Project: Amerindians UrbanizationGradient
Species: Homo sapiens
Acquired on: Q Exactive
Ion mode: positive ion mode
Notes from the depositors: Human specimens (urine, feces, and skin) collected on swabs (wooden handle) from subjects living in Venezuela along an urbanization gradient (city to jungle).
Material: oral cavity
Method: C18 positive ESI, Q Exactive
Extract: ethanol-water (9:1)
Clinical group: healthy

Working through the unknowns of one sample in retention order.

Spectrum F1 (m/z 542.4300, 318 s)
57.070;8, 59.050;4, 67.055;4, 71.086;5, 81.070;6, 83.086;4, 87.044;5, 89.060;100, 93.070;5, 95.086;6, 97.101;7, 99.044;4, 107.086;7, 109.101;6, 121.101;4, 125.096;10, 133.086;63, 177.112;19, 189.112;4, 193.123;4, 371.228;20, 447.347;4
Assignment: By mass alone: 109.101 C8H13+, 107.086 C8H11+, 97.101 C7H13+, 95.086 C7H11+, 89.060 C4H9O2+, 81.070 C6H9+, 57.070 C4H9+.

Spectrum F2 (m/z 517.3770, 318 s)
55.055;12 <C4H7+>, 67.055;16 <C5H7+>, 69.070;15 <C5H9+>, 81.070;26 <C6H9+>, 83.086;24 <C6H11+>, 93.070;12 <C7H9+>, 95.086;21 <C7H11+>, 97.101;49 <C7H13+>, 107.086;20 <C8H11+>, 109.101;14 <C8H13+>, 121.101;17, 125.096;63, 135.117;12, 171.102;11 <C9H15O3+>, 189.112;51 <C9H17O4+>, 227.128;100 <C12H19O4+>, 245.138;54 <C12H21O5+>, 311.258;41 <C19H35O3+>, 431.155;14, 449.165;14, 454.172;19, 481.354;53 <C28H49O6+ (2 H2O lost)>
Assignment: Best ion formula, uncertain: C28H53O8+.

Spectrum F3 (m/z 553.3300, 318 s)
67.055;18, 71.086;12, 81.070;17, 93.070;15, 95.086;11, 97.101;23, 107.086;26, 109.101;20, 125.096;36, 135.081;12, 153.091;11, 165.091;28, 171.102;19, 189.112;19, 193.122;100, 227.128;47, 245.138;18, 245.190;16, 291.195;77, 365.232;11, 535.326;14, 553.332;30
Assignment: By mass alone: 171.102 C9H15O3+, 135.081 C9H11O+, 109.101 C8H13+, 107.086 C8H11+, 97.101 C7H13+, 95.086 C7H11+, 93.070 C7H9+, 81.070 C6H9+, 71.086 C5H11+, 67.055 C5H7+. Candidate ion formulas, none certain: C37H45O4+, score 0.44.

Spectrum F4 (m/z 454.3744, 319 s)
57.070;3, 71.086;3, 81.070;2, 89.060;100 <C4H9O2+>, 95.086;3, 109.101;3, 133.086;60, 177.112;18 <C8H17O4+>, 195.123;4, 239.149;4, 283.175;49 <C12H27O7+>, 284.178;3
Assignment: Tentatively CCCCCCCCCCCOCCOCCOCCOCCOCCOCCO or a related isomer (C23H48O7, [M+NH4]+). Likely class: Organooxygen compounds.
Candidates for C23H48O7 [M+NH4]+, with the chance of each: CCCCCCCCCCCOCCOCCOCCOCCOCCOCCO, p=0.64; something else, p=0.36

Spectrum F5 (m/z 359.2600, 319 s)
57.070;30 <C4H9+>, 69.070;26 <C5H9+>, 71.086;24 <C5H11+>, 81.070;35 <C6H9+>, 83.086;29 <C6H11+>, 95.086;47 <C7H11+>, 97.101;25 <C7H13+>, 107.086;14 <C8H11+>, 109.101;28 <C8H13+>, 111.117;15 <C8H15+>, 121.101;19, 123.117;14 <C9H15+>, 135.080;29 <C9H11O+>, 161.133;15 <C12H17+>, 177.091;19 <C11H13O2+>, 203.107;25 <C13H15O2+>, 221.117;15 <C13H17O3+>, 273.221;19 <C19H29O+ (C4H6O2 lost)>, 315.232;16 <C21H31O2+ (C2H4O lost)>, 323.260;16, 341.306;16, 359.259;100 <C23H35O3+ precursor>
Assignment: Best ion formula, uncertain: C23H35O3+. A better scan would help confirm this.

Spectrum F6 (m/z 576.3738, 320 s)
55.055;8 <C4H7+>, 57.070;23 <C4H9+>, 67.055;9 <C5H7+>, 81.070;6 <C6H9+>, 83.086;12 <C6H11+>, 97.101;44 <C7H13+>, 107.086;13 <C8H11+>, 109.101;9 <C8H13+>, 125.096;67, 127.112;16 <C8H15O+>, 135.080;7 <C9H11O+>, 143.107;5 <C8H15O2+>, 153.091;9 <C9H13O2+>, 171.102;14 <C9H15O3+>, 189.112;62 <C9H17O4+>, 227.128;100 <C12H19O4+>, 228.131;7, 245.138;8 <C12H21O5+>, 371.243;60 <C20H35O6+>, 397.222;31, 415.233;26 <C21H35O8+>, 541.337;17 <C29H49O9+ (H2O + NH3 lost)>
Assignment: Best ion formula, uncertain: C29H54NO10+.

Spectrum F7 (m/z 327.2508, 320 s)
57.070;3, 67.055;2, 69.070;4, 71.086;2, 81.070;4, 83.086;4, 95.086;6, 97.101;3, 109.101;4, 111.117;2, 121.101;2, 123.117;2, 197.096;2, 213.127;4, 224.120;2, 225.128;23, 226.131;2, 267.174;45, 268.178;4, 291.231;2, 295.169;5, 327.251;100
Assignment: Best ion formula, uncertain: C17H36NaO4+. Another ion of the same compound would help confirm this.

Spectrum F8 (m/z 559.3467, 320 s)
55.055;13 <C4H7+>, 57.070;27 <C4H9+>, 59.050;11 <C3H7O+>, 67.055;16 <C5H7+>, 81.070;17 <C6H9+>, 83.086;19 <C6H11+>, 93.070;16 <C7H9+>, 95.086;14 <C7H11+>, 97.101;54 <C7H13+>, 107.086;23 <C8H11+>, 109.101;22 <C8H13+>, 121.101;11, 125.096;81, 127.112;19 <C8H15O+>, 153.091;14 <C9H13O2+>, 171.102;15 <C9H15O3+>, 189.112;67 <C9H17O4+>, 227.128;100 <C12H19O4+>, 245.138;12 <C12H21O5+>, 371.243;47 <C20H35O6+>, 397.223;31 <C21H33O7+>, 415.233;23 <C21H35O8+>
Assignment: Best ion formula, uncertain: C29H51O10+.

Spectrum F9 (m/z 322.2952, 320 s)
57.070;4 <C4H9+>, 69.070;2, 71.086;3, 81.070;2, 85.101;2, 89.060;87, 95.086;3, 107.070;5 <C4H11O3+>, 133.086;13, 151.097;100 <C6H15O4+>, 152.100;2
Assignment: Likely 2-[2-(2-undecoxyethoxy)ethoxy]ethanol, CCCCCCCCCCCOCCOCCOCCO or a close isomer (C17H36O4, [M+NH4]+). Likely class: Organooxygen compounds.
Candidates for C17H36O4 [M+NH4]+, with the chance of each: 2-[2-(2-undecoxyethoxy)ethoxy]ethanol, CCCCCCCCCCCOCCOCCOCCO, p=0.71; something else, p=0.29

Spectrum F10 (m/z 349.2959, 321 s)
57.070;18 <C4H9+>, 69.070;3, 71.086;15 <C5H11+>, 73.065;2, 81.070;3, 83.086;2, 85.101;13 <C6H13+>, 87.044;3, 89.060;100, 95.086;5 <C7H11+>, 97.101;2, 107.070;9 <C4H11O3+>, 109.101;3, 121.101;3, 133.086;39, 151.097;7 <C6H15O4+>, 177.112;6, 195.123;33 <C8H19O5+>, 330.280;3
Assignment: Tentatively 2-[2-[2-(2-undecoxyethoxy)ethoxy]ethoxy]ethanol, CCCCCCCCCCCOCCOCCOCCOCCO or a related isomer (C19H40O5, [M+H]+). Likely class: Organooxygen compounds.
Candidates for C19H40O5 [M+H]+, with the chance of each: 2-[2-[2-(2-undecoxyethoxy)ethoxy]ethoxy]ethanol, CCCCCCCCCCCOCCOCCOCCOCCO, p=0.53; 2-[2-[2-[2-(3-methyldecoxy)ethoxy]ethoxy]ethoxy]ethanol, CCCCCCCC(C)CCOCCOCCOCCOCCO, p=0.05; something else, p=0.42

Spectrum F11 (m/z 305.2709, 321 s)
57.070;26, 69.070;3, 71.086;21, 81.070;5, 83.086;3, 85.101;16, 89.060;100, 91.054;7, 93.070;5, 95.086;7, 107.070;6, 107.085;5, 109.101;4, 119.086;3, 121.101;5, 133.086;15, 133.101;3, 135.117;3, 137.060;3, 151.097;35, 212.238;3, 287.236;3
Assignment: By mass alone: 95.086 C7H11+, 91.054 C7H7+, 89.060 C4H9O2+, 85.101 C6H13+, 81.070 C6H9+, 71.086 C5H11+, 57.070 C4H9+.

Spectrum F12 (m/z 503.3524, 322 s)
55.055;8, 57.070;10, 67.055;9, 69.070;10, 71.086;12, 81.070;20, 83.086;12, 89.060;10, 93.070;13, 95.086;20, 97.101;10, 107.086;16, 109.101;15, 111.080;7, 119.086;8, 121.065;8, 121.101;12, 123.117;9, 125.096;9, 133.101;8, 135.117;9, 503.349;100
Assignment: By mass alone: 123.117 C9H15+, 121.065 C8H9O+, 119.086 C9H11+, 111.080 C7H11O+, 109.101 C8H13+, 107.086 C8H11+, 97.101 C7H13+, 95.086 C7H11+, 93.070 C7H9+, 89.060 C4H9O2+, 83.086 C6H11+, 81.070 C6H9+, 71.086 C5H11+, 69.070 C5H9+, 67.055 C5H7+, 57.070 C4H9+, 55.055 C4H7+.

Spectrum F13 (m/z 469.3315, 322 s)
57.070;24 <C4H9+>, 69.070;32 <C5H9+>, 71.086;28 <C5H11+>, 81.070;51 <C6H9+>, 83.086;35 <C6H11+>, 89.060;19, 93.070;24 <C7H9+>, 95.049;17 <C6H7O+>, 95.086;61 <C7H11+>, 97.101;35 <C7H13+>, 107.086;34 <C8H11+>, 109.101;44 <C8H13+>, 119.086;22 <C9H11+>, 121.101;31, 123.117;21 <C9H15+>, 125.096;23, 133.101;23, 135.117;25, 137.133;23 <C10H17+>, 147.117;19 <C11H15+>, 451.321;29 <C30H43O3+ (H2O lost)>, 469.334;100 <C30H45O4+ precursor>
Assignment: Composition C30H45O4+; not identified further. A better scan would help confirm this.

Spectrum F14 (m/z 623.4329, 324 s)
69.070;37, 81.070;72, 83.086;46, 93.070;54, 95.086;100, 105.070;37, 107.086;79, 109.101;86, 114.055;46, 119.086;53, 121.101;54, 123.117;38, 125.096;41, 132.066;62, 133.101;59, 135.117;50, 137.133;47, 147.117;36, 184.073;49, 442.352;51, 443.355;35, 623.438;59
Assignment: By mass alone: 147.117 C11H15+, 137.133 C10H17+, 132.066 C5H10NO3+, 123.117 C9H15+, 119.086 C9H11+, 114.055 C5H8NO2+, 109.101 C8H13+, 107.086 C8H11+, 105.070 C8H9+, 95.086 C7H11+, 93.070 C7H9+, 83.086 C6H11+, 81.070 C6H9+, 69.070 C5H9+.

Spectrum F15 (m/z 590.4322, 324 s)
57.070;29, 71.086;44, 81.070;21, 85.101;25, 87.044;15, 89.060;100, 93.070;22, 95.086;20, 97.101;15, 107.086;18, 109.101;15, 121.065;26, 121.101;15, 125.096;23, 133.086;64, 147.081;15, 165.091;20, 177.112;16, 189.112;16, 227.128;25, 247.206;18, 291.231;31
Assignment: By mass alone: 121.065 C8H9O+, 109.101 C8H13+, 107.086 C8H11+, 97.101 C7H13+, 95.086 C7H11+, 93.070 C7H9+, 89.060 C4H9O2+, 87.044 C4H7O2+, 85.101 C6H13+, 81.070 C6H9+, 71.086 C5H11+, 57.070 C4H9+.

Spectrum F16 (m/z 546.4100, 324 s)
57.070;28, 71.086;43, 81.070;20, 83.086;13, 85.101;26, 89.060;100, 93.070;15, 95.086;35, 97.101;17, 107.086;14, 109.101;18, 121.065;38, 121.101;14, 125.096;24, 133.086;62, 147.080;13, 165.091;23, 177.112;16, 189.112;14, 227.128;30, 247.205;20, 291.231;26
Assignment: By mass alone: 121.065 C8H9O+, 109.101 C8H13+, 107.086 C8H11+, 97.101 C7H13+, 95.086 C7H11+, 93.070 C7H9+, 89.060 C4H9O2+, 85.101 C6H13+, 83.086 C6H11+, 81.070 C6H9+, 71.086 C5H11+, 57.070 C4H9+.

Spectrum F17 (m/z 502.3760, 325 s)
57.070;20 <C4H9+>, 71.086;43 <C5H11+>, 81.070;14 <C6H9+>, 83.086;10 <C6H11+>, 85.101;26 <C6H13+>, 89.060;100, 93.070;17 <C7H9+>, 95.086;19 <C7H11+>, 107.086;10 <C8H11+>, 109.101;14 <C8H13+>, 121.065;51 <C8H9O+>, 121.101;12, 133.086;62, 147.080;12 <C10H11O+>, 149.096;9 <C10H13O+>, 165.091;40 <C10H13O2+>, 177.113;16, 209.117;12 <C12H17O3+>, 247.206;19 <C17H27O+>, 291.232;26, 359.207;32 <C18H31O7+>, 485.348;17 <C27H49O7+ (NH3 lost)>
Assignment: Tentatively CCCCCCCCCc1ccc(OCCOCCOCCOCCOCCOCCO)cc1 or a related isomer (C27H48O7, [M+NH4]+).
Candidates for C27H48O7 [M+NH4]+, with the chance of each: CCCCCCCCCc1ccc(OCCOCCOCCOCCOCCOCCO)cc1, p=0.19; CCCCCCC(C)(C)c1ccc(OCCOCCOCCOCCOCCOCCO)cc1, p=0.06; CCCCCCCCCc1ccccc1OCCOCCOCCOCCOCCOCCO, p=0.03; something else, p=0.72

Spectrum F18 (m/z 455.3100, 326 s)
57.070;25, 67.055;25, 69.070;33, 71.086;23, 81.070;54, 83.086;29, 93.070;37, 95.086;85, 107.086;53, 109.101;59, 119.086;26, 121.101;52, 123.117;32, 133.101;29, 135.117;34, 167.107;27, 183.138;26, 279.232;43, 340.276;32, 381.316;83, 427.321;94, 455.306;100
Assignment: By mass alone: 123.117 C9H15+, 119.086 C9H11+, 109.101 C8H13+, 107.086 C8H11+, 95.086 C7H11+, 93.070 C7H9+, 83.086 C6H11+, 81.070 C6H9+, 71.086 C5H11+, 69.070 C5H9+, 67.055 C5H7+, 57.070 C4H9+.

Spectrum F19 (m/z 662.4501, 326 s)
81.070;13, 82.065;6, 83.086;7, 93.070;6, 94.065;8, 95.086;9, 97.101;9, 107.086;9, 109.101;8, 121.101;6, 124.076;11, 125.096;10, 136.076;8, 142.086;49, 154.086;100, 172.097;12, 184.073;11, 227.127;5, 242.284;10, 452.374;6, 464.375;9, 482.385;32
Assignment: By mass alone: 172.097 C8H14NO3+, 154.086 C8H12NO2+, 142.086 C7H12NO2+, 136.076 C8H10NO+, 124.076 C7H10NO+, 109.101 C8H13+, 107.086 C8H11+, 97.101 C7H13+, 95.086 C7H11+, 94.065 C6H8N+, 93.070 C7H9+, 83.086 C6H11+, 82.065 C5H8N+, 81.070 C6H9+. Candidate ion formulas, none certain: C34H64NO11+, score 0.12.

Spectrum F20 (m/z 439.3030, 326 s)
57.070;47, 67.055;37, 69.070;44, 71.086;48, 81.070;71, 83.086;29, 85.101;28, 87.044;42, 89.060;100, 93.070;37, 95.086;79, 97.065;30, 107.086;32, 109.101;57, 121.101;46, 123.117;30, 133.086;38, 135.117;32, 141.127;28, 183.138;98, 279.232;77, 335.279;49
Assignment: By mass alone: 141.127 C9H17O+, 123.117 C9H15+, 109.101 C8H13+, 107.086 C8H11+, 97.065 C6H9O+, 95.086 C7H11+, 93.070 C7H9+, 89.060 C4H9O2+, 87.044 C4H7O2+, 85.101 C6H13+, 83.086 C6H11+, 81.070 C6H9+, 71.086 C5H11+, 69.070 C5H9+, 67.055 C5H7+, 57.070 C4H9+. Candidate ion formulas, none certain: C23H44NaO6+, score 0.10. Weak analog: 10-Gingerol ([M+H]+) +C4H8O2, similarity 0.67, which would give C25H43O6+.

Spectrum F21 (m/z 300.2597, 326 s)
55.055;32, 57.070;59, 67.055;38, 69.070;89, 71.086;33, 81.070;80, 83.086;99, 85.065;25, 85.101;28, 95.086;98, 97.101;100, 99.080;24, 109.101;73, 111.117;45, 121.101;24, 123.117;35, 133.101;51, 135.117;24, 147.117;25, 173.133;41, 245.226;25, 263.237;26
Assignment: By mass alone: 99.080 C6H11O+, 97.101 C7H13+, 95.086 C7H11+, 85.101 C6H13+, 85.065 C5H9O+, 83.086 C6H11+, 81.070 C6H9+, 71.086 C5H11+, 69.070 C5H9+, 67.055 C5H7+, 57.070 C4H9+, 55.055 C4H7+.

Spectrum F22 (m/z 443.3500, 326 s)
57.070;30 <C4H9+>, 69.070;80 <C5H9+>, 71.086;31 <C5H11+>, 81.070;77 <C6H9+>, 83.086;48 <C6H11+>, 93.070;34 <C7H9+>, 95.086;85 <C7H11+>, 97.065;81 <C6H9O+>, 97.101;38 <C7H13+>, 107.086;37 <C8H11+>, 109.101;63 <C8H13+>, 121.101;50, 123.117;35 <C9H15+>, 125.060;100 <C7H9O2+>, 133.101;30, 135.117;38, 143.070;71 <C7H11O3+>, 143.086;28 <C11H11+>, 147.117;26 <C11H15+>, 215.089;29, 265.253;31 <C18H33O+>, 443.353;38 <C29H47O3+ precursor>
Assignment: Best ion formula, uncertain: C29H47O3+. A better scan would help confirm this.
